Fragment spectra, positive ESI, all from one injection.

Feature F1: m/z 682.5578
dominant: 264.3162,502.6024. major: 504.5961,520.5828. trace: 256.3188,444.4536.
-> Likely inorganic or metal-containing ion. tR 3136 s.

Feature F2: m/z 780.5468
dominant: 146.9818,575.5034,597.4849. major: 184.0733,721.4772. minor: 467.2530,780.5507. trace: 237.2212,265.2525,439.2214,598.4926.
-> Neutral losses: C3H9N to 721.4772. Main product ions: 721.4772 C39H71NaO8P+, 575.5034 C37H67O4+, 146.9818 C2H5NaO4P+. Ion C42H80NNaO8P+, likely [M+Na]+ of C42H80NO8P; structure open. Likely class: Glycerophospholipids. tR 3139 s.

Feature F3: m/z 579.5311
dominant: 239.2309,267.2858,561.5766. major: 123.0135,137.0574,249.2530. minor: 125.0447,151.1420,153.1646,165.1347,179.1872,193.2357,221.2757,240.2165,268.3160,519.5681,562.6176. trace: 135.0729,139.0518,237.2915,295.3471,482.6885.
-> The ion is C37H71O4+. A better scan would help confirm this. tR 3144 s.

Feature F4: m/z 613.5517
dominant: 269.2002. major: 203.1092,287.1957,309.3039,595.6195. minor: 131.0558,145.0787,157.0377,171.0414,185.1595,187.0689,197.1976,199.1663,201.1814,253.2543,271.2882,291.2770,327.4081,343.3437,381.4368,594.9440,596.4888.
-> Ion formula probably C41H73O3+. A better scan would help confirm this. Some main peaks are unassigned, so the spectrum may be mixed. tR 3148 s.

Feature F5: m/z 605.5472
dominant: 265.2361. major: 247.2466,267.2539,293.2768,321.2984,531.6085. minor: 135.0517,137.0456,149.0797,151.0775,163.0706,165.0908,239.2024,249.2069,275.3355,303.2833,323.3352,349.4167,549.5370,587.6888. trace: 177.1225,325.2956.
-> Fragment formulas: 249.2069 C13H29O4+, 165.0908 C10H13O2+. Ion formula probably C39H73O4+. Some main peaks are unassigned, so the spectrum may be mixed. tR 3154 s.

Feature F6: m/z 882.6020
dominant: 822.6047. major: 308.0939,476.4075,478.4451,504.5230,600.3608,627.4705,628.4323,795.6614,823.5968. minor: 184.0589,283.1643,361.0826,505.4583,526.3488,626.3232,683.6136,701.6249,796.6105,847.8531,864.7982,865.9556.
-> Ion formula probably C45H89NO13P+. Another ion of the same compound would help confirm this. tR 3156 s.

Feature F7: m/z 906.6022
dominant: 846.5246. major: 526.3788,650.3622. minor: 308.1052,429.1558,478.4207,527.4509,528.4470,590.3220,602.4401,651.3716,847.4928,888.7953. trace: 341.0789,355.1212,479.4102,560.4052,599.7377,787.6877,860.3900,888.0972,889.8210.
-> A weak lead: PI 38:3, C47H85O13P, [M+NH4]+. A better scan would help confirm this. tR 3157 s.

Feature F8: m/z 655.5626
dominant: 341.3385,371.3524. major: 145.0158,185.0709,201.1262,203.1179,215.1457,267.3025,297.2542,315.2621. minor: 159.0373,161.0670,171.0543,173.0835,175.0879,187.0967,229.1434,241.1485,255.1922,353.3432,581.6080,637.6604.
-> The ion is C43H75O4+. A better scan would help confirm this. tR 3158 s.

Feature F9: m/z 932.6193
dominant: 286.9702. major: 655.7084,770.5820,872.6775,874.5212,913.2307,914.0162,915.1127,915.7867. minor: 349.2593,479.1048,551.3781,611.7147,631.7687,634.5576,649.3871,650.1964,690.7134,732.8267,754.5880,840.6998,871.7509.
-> Ion formula probably C49H91NO13P+. A better scan would help confirm this. Some main peaks are unassigned, so the spectrum may be mixed. tR 3162 s.

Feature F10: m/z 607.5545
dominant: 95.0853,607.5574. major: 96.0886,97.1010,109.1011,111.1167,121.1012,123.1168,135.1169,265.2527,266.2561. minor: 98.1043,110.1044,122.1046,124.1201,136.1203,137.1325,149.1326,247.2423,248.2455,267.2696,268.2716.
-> Ion formula probably C39H73O4+. tR 3162 s.

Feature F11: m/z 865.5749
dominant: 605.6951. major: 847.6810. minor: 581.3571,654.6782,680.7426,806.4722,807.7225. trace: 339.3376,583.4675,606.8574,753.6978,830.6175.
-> Ion formula probably C45H86O13P+. Another ion of the same compound would help confirm this. Some main peaks are unassigned, so the spectrum may be mixed. tR 3172 s.

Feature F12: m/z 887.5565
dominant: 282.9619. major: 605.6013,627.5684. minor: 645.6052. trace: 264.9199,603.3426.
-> Likely the lipid PI 36:1 (C45H85O13P, [M+Na]+). A better scan would help confirm this. tR 3176 s.

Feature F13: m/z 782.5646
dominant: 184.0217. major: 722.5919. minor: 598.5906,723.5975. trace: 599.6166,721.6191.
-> Ion formula probably C44H81NO8P+. tR 3181 s.

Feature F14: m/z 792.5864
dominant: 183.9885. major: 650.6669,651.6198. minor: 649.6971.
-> Ion formula probably C46H83NO7P+. A better scan would help confirm this. tR 3185 s.

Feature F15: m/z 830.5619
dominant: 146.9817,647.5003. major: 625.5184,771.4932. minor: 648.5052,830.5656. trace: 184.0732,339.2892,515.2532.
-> Neutral losses: C3H9N to 771.4932. Main product ions: 771.4932 C43H73NaO8P+, 146.9817 C2H5NaO4P+. Ion C46H82NNaO8P+, likely [M+Na]+ of C46H82NO8P; structure open. Likely class: Glycerophospholipids. tR 3187 s.

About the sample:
Organism: Homo sapiens
Instrument: LTQ Orbitrap Velos
Method: lipidomics, positive mode
Material: Calu-3 2B4 cells
Treatment: MERS-CoV delta16 mutant infection
Time: 12 hours
Data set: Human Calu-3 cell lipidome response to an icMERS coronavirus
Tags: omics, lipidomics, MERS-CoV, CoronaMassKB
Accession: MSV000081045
